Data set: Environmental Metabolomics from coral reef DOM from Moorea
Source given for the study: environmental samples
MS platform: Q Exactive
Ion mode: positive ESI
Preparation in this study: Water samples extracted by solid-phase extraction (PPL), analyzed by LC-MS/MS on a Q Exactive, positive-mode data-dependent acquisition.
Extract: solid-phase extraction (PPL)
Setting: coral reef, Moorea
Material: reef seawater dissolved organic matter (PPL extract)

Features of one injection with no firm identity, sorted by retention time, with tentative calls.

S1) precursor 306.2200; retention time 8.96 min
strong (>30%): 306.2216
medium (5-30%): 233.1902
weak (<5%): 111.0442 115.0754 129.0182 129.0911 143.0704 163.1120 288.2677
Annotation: Small ions: 129.0911 C7H13O2+, 115.0754 C6H11O2+. Formula: undetermined. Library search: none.

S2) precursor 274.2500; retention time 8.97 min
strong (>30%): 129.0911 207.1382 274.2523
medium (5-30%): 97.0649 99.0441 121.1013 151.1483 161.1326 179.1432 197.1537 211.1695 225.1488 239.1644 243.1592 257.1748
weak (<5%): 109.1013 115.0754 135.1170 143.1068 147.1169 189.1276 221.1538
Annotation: Small ions: 151.1483 C11H19+, 143.1068 C8H15O2+, 129.0911 C7H13O2+. Formula: undetermined. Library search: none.

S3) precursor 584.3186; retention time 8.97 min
strong (>30%): 185.0923 [C8H13N2O3+] 296.1240 [C13H18N3O5+]
medium (5-30%): 95.0494 [C6H7O+] 95.0856 [C7H11+] 167.0818 [C8H11N2O2+] 179.1432 [C12H19O+] 213.0877 [C9H13N2O4+] 231.0985 [C9H15N2O5+] 251.1031 [C12H15N2O4+] 363.2281 [C20H31N2O4+] 455.2743 [C23H39N2O7+] 483.2700 [C24H39N2O8+] 584.3137 [C28H46N3O10+ (precursor)]
weak (<5%): 84.0446 102.0550 155.0825 [C7H11N2O2+] 161.1326 [C12H17+] 168.0661 [C8H10NO3+] 203.1031 [C8H15N2O4+] 241.1195 314.1353 [C13H20N3O6+] 510.2815
Annotation: Ion formula probably C28H46N3O10+.

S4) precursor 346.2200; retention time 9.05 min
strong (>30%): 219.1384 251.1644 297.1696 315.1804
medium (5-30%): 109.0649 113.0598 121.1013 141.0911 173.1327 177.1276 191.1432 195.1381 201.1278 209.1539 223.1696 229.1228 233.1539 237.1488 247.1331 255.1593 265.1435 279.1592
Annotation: Small ions: 173.1327 C13H17+, 141.0911 C8H13O2+, 121.1013 C9H13+, 113.0598 C6H9O2+, 109.0649 C7H9O+. Formula: undetermined. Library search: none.

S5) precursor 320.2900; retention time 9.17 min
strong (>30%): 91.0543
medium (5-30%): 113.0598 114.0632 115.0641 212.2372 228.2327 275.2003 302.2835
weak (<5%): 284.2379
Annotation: Small ions: 113.0598 C6H9O2+, 91.0543 C7H7+. Formula: undetermined. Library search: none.

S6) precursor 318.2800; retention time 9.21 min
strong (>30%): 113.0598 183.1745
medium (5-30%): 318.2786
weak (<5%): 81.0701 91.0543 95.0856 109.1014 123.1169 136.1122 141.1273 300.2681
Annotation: Ion formula probably C21H36NO+.

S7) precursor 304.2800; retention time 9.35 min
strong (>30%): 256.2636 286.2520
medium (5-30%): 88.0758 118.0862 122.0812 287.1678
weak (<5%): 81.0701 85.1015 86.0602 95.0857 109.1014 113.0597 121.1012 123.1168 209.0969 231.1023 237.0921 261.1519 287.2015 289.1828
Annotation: Small ions: 88.0758 C4H10NO+. Formula: undetermined. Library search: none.

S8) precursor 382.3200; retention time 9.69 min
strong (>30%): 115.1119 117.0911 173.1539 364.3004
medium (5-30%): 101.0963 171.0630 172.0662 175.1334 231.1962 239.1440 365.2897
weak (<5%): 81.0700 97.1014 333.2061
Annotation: Small ions: 173.1539 C10H21O2+, 117.0911 C6H13O2+, 115.1119 C7H15O+, 101.0963 C6H13O+. Formula: undetermined. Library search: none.

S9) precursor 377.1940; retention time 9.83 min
strong (>30%): 377.1941 [C19H30NaO6+ (precursor)]
weak (<5%): 81.0699 [C6H9+] 95.0856 [C7H11+] 107.0855 [C8H11+] 109.1013 [C8H13+] 129.0183 [C5H5O4+] 133.1010 [C10H13+] 185.0812 [C9H13O4+] 194.0551 345.2966 359.2574 359.3510
Annotation: Ion formula probably C19H30NaO6+.

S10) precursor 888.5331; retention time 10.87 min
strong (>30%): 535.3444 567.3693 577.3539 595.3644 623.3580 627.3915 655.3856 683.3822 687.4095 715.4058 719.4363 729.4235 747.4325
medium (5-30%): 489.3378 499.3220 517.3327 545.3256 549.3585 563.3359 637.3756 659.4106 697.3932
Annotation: Formula: undetermined. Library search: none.

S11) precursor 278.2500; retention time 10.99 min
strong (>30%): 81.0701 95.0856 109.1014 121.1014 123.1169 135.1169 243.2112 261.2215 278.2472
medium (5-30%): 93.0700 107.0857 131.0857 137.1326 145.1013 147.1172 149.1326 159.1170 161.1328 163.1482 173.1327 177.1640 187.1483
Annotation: Small ions: 161.1328 C12H17+, 147.1172 C11H15+, 121.1014 C9H13+, 109.1014 C8H13+, 81.0701 C6H9+. Formula: undetermined. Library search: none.

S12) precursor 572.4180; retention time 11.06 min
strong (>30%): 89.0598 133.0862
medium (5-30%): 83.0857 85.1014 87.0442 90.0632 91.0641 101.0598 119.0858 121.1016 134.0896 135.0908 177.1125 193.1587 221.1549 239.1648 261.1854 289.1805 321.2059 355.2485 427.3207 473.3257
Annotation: Small ions: 133.0862 C6H13O3+, 121.1016 C9H13+, 119.0858 C9H11+, 101.0598 C5H9O2+, 89.0598 C4H9O2+, 87.0442 C4H7O2+, 85.1014 C6H13+, 83.0857 C6H11+. Candidate ion formulas, none certain: C31H58NO8+, score 0.17. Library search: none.

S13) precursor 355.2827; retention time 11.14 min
strong (>30%): 355.2828 [C19H40NaO4+ (precursor)]
weak (<5%): 81.0701 [C6H9+] 83.0859 [C6H11+] 91.0573 95.0856 [C7H11+] 97.1012 [C7H13+] 103.0755 [C5H11O2+] 107.0855 [C8H11+] 109.1014 [C8H13+] 121.1013 [C9H13+] 131.0862 133.1015 [C10H13+] 135.1175 [C10H15+] 147.1166 [C11H15+] 160.8145 175.1483 [C13H19+] 205.8890 282.9589 285.0099 314.2594
Annotation: Ion formula probably C19H40NaO4+. This ion alone may not settle the call.

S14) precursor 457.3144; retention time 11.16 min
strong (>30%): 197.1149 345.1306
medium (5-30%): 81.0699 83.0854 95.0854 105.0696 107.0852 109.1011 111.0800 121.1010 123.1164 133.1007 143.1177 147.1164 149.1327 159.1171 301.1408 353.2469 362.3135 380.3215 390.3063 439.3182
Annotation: Small ions: 159.1171 C12H15+, 149.1327 C11H17+, 147.1164 C11H15+, 143.1177 C7H15N2O+, 133.1007 C10H13+, 123.1164 C9H15+, 121.1010 C9H13+, 109.1011 C8H13+, 107.0852 C8H11+, 105.0696 C8H9+, 95.0854 C7H11+, 83.0854 C6H11+, 81.0699 C6H9+. Formula: undetermined. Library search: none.

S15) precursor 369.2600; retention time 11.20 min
strong (>30%): 81.0699 [C6H9+] 95.0859 [C7H11+] 107.0856 [C8H11+] 121.1017 [C9H13+] 135.1166 [C10H15+] 319.2422 324.3254 369.2610 [C19H38NaO5+ (precursor)]
medium (5-30%): 78.8944 83.0858 [C6H11+] 90.0552 93.0701 [C7H9+] 109.1006 [C8H13+] 119.0858 [C9H11+] 147.1180 197.2163 269.1365 [C12H22NaO5+] 352.2214
Annotation: Ion C19H38NaO5+, likely [M+Na]+ of C19H38O5; structure open. This ion alone may not settle the call.
